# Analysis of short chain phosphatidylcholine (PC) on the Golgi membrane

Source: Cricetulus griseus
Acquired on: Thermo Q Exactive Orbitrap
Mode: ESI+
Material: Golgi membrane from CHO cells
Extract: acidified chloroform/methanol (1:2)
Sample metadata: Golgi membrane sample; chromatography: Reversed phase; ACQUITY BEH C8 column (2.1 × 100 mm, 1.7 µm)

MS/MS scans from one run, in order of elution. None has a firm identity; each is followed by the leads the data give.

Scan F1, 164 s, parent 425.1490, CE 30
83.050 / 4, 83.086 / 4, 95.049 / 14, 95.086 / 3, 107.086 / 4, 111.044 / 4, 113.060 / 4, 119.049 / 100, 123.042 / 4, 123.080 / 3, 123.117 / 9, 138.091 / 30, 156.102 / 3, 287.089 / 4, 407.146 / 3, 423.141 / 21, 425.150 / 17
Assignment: Fragments with one fitting formula: 95.049 C6H7O+. Formula candidates: C26H21N2O4+, score 0.33. The spectrum may be mixed.

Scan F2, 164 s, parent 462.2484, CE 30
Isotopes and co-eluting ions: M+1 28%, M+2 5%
57.034 / 7 = C3H5O+, 69.034 / 7 = C4H5O+, 74.097 / 18, 81.034 / 7 = C5H5O+, 83.050 / 3, 85.029 / 16 = C4H5O2+, 105.070 / 100 = C8H9+, 106.073 / 15, 109.029 / 4, 109.101 / 6 = C8H13+, 119.049 / 40 = C8H7O+, 119.086 / 30 = C9H11+, 120.089 / 7, 121.065 / 26 = C8H9O+, 123.117 / 6, 127.039 / 12 = C6H7O3+, 135.080 / 32 = C9H11O+, 145.049 / 11 = C6H9O4+, 159.065 / 3, 159.080 / 3, 201.091 / 3, 265.106 / 11, 279.122 / 7, 292.300 / 7, 391.106 / 8
Assignment: Ion C25H36NO7+, likely [M+NH4]+ of C25H32O7; structure open.

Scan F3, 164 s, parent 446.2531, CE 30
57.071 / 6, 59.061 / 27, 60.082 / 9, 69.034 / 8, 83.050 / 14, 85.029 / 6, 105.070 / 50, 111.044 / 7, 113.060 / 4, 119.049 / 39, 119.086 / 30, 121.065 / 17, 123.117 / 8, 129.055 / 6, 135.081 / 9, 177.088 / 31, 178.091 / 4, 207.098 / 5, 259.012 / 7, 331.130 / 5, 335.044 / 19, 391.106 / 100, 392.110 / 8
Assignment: Tentative composition C25H36NO6+. This spectrum alone may not be enough to confirm it. Much of the strong signal is not assigned to this ion. The spectrum may be mixed.

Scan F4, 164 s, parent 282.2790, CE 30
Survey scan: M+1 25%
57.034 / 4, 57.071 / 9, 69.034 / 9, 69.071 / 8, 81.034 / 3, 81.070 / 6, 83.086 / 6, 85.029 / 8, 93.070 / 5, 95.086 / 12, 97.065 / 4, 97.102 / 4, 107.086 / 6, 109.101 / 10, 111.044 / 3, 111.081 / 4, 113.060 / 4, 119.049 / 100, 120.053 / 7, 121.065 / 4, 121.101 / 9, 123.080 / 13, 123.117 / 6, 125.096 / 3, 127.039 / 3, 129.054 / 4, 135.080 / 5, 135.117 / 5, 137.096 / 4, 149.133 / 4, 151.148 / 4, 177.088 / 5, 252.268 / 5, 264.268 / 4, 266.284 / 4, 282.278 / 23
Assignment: Tentative composition C18H36NO+.

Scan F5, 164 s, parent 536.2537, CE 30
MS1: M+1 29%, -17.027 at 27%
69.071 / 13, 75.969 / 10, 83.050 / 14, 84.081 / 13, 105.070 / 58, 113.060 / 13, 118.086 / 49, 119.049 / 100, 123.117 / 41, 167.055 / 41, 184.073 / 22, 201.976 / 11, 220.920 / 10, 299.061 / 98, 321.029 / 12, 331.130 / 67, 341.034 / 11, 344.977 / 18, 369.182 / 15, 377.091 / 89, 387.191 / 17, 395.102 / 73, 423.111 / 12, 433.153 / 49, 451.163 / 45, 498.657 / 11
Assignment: Fragments with one fitting formula: 118.086 C5H12NO2+, 113.060 C6H9O2+, 105.070 C8H9+, 84.081 C5H10N+, 83.050 C5H7O+, 69.071 C5H9+.

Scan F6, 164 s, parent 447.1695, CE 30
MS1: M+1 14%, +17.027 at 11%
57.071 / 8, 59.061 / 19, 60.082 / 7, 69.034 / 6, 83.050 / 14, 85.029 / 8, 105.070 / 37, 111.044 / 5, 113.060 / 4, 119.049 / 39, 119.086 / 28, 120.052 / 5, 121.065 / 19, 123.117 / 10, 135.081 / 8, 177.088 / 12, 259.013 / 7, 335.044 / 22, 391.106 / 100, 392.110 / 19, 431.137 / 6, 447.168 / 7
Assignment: Fragments with one fitting formula: 135.081 C9H11O+, 121.065 C8H9O+, 119.086 C9H11+, 105.070 C8H9+, 85.029 C4H5O2+, 83.050 C5H7O+, 69.034 C4H5O+.

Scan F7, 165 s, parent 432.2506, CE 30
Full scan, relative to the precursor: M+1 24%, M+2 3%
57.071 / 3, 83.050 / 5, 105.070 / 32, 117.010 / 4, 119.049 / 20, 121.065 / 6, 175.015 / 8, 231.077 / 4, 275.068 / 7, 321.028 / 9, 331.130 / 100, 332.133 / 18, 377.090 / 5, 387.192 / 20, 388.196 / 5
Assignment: Fragments with one fitting formula: 121.065 C8H9O+, 105.070 C8H9+.

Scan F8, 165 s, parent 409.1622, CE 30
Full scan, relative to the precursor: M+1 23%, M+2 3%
81.070 / 17 = C6H9+, 83.050 / 19 = C5H7O+, 84.045 / 16, 95.086 / 12 = C7H11+, 99.044 / 21 = C5H7O2+, 105.070 / 18 = C8H9+, 107.868 / 14, 113.060 / 52 = C6H9O2+, 119.049 / 100 = C8H7O+, 123.080 / 14 = C8H11O+, 123.117 / 56, 125.096 / 17 = C8H13O+, 135.080 / 12 = C9H11O+, 143.094 / 29, 202.107 / 19, 240.158 / 13, 270.254 / 15, 273.109 / 15, 289.104 / 61 = C14H18NaO5+, 290.108 / 13, 407.146 / 16
Assignment: Tentative composition C22H26NaO6+.

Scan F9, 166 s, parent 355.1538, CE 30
99.044 / 5 = C5H7O2+, 105.070 / 100 = C8H9+, 119.049 / 17 = C8H7O+, 121.065 / 4 = C8H9O+, 271.145 / 4
Assignment: Ion C21H23O5+, likely [M+H]+ of C21H22O5; structure open. The spectrum may be mixed.
Chance of each structure for C21H22O5 [M+H]+: Cc1ccc(C(=O)OC2COC3COC(c4ccccc4)OC3C2)cc1: 13% | Cc1ccc(C2OCC3OC4OC(c5ccc(C)cc5)OC4C3O2)cc1 (in silico): 11% | Cc1ccc(C(=O)OC2COC3C(OCc4ccccc4)COC23)cc1: 3% | not listed: 73%

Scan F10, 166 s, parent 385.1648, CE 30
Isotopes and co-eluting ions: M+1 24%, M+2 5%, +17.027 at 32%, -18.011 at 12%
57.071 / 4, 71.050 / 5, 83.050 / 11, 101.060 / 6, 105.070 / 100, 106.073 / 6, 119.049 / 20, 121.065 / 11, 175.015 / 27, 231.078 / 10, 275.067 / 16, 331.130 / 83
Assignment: Fragments with one fitting formula: 121.065 C8H9O+, 105.070 C8H9+, 101.060 C5H9O2+, 83.050 C5H7O+.

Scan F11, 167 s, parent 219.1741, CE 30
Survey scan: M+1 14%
53.039 / 1 = C4H5+, 55.055 / 2 = C4H7+, 57.071 / 2 = C4H9+, 83.050 / 2 = C5H7O+, 83.086 / 3 = C6H11+, 93.070 / 1 = C7H9+, 95.049 / 3 = C6H7O+, 105.070 / 2 = C8H9+, 119.049 / 11 = C8H7O+, 119.086 / 1 = C9H11+, 121.065 / 1 = C8H9O+ (C7H14 lost), 121.101 / 1 = C9H13+ (C6H10O lost), 123.080 / 1 = C8H11O+ (C7H12 lost), 133.101 / 1 = C10H13+ (C5H10O lost), 137.059 / 1, 141.000 / 4, 142.996 / 1, 144.000 / 2, 145.101 / 1 = C11H13+ (C4H10O lost), 149.060 / 5, 151.075 / 1, 159.117 / 1 = C12H15+ (C3H8O lost), 161.026 / 1, 161.096 / 1 = C11H13O+ (C4H10 lost), 161.132 / 2 = C12H17+ (C3H6O lost), 163.075 / 1, 163.111 / 1 = C11H15O+ (C4H8 lost), 173.132 / 1 = C13H17+ (C2H6O lost), 175.111 / 3 = C12H15O+ (C3H8 lost), 175.148 / 1 = C13H19+ (C2H4O lost), 176.115 / 1, 177.127 / 1 = C12H17O+ (C3H6 lost), 201.127 / 1, 203.143 / 5 = C14H19O+ (CH4 lost), 217.122 / 10, 219.174 / 100 = precursor
Assignment: Ion C15H23O+, likely [M+H]+ of C15H22O; structure open.

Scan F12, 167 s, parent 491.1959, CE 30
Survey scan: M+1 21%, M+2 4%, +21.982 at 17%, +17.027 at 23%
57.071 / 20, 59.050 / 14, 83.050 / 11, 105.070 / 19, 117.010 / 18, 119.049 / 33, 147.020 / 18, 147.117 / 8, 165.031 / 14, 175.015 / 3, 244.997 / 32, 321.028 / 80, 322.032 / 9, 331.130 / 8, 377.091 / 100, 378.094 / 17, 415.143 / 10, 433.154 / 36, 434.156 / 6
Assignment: Fragments with one fitting formula: 147.117 C11H15+, 105.070 C8H9+, 83.050 C5H7O+.

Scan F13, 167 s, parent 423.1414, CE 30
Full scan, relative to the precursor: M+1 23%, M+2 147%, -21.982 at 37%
69.071 / 5 = C5H9+, 81.070 / 4 = C6H9+, 83.935 / 3, 89.060 / 13 = C4H9O2+, 95.086 / 6 = C7H11+, 97.065 / 6 = C6H9O+, 99.044 / 4 = C5H7O2+, 105.070 / 4 = C8H9+, 106.075 / 3, 109.101 / 7 = C8H13+, 111.044 / 3 = C6H7O2+, 111.081 / 4 = C7H11O+, 119.049 / 6 = C8H7O+, 123.080 / 6 = C8H11O+, 123.117 / 8, 138.091 / 4, 158.167 / 3, 172.141 / 3, 202.107 / 5, 226.972 / 3, 247.095 / 4 = C12H16NaO4+, 287.089 / 6 = C14H16NaO5+, 338.285 / 4, 423.141 / 100 = precursor
Assignment: Tentative composition C22H24NaO7+.

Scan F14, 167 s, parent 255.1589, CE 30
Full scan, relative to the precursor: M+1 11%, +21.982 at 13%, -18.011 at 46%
57.071 / 19 = C4H9+, 69.071 / 7 = C5H9+, 81.070 / 4, 83.086 / 9 = C6H11+, 85.065 / 4, 95.086 / 7 = C7H11+, 99.081 / 4 = C6H11O+, 107.086 / 6 = C8H11+, 109.101 / 22 = C8H13+, 111.081 / 6 = C7H11O+, 113.060 / 7 = C6H9O2+, 121.101 / 7 = C9H13+, 123.080 / 6 = C8H11O+, 123.117 / 8, 125.096 / 8 = C8H13O+, 135.080 / 4 = C9H11O+, 135.117 / 5 = C10H15+, 137.096 / 11 = C9H13O+, 139.075 / 18 = C8H11O2+, 149.132 / 11 = C11H17+, 151.112 / 4, 151.148 / 12 = C11H19+, 153.091 / 4 = C9H13O2+, 158.027 / 4, 161.132 / 3, 167.143 / 8 = C11H19O+ (C3H4O3 lost), 175.148 / 4, 179.107 / 3, 179.143 / 3, 191.143 / 5 = C13H19O+ (CH2O2 + H2O lost), 193.158 / 5 = C13H21O+ (CH2O3 lost), 195.138 / 100 = C12H19O2+ (C2H4O2 lost), 196.141 / 16, 199.096 / 9 = C10H15O4+ (C4H8 lost), 237.184 / 7, 253.179 / 3
Assignment: Ion C14H23O4+, likely [M+H]+ of C14H22O4; structure open.

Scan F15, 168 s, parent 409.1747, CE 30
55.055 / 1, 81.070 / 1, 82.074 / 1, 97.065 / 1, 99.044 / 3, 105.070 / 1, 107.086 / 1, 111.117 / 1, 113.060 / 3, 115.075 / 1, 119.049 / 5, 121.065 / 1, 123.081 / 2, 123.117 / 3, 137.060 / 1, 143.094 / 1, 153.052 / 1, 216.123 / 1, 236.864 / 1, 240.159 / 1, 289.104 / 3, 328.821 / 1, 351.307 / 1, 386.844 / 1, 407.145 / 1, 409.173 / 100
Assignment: Fragments with one fitting formula: 123.081 C8H11O+, 121.065 C8H9O+, 115.075 C6H11O2+, 113.060 C6H9O2+, 111.117 C8H15+, 107.086 C8H11+, 105.070 C8H9+, 99.044 C5H7O2+, 97.065 C6H9O+, 81.070 C6H9+. The spectrum may be mixed.

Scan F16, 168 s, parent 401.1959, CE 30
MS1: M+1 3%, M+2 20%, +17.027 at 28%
69.034 / 4 = C4H5O+, 105.070 / 100 = C8H9+, 106.073 / 7, 119.049 / 28 = C8H7O+, 119.086 / 57 = C9H11+, 120.053 / 3, 120.089 / 5, 121.065 / 16 = C8H9O+, 127.039 / 3, 145.049 / 3
Assignment: Tentatively CCc1ccc(C2OC3COC(c4ccc(C)cc4)OC3C(C(O)CO)O2)cc1 or a related isomer (C23H28O6, [M+H]+).
Chance of each structure for C23H28O6 [M+H]+: CCc1ccc(C2OC3COC(c4ccc(C)cc4)OC3C(C(O)CO)O2)cc1: 18% | CCc1ccc(C2OCC3OC(c4ccc(C)cc4)OC(C(O)CO)C3O2)cc1: 13% | Cc1ccc(C2OCC3OC(c4ccc(C)c(C)c4)OC(C(O)CO)C3O2)cc1: 10% | Cc1ccc(C2OC3COC(c4ccc(C)c(C)c4)OC3C(C(O)CO)O2)cc1: 6% | not listed: 53%
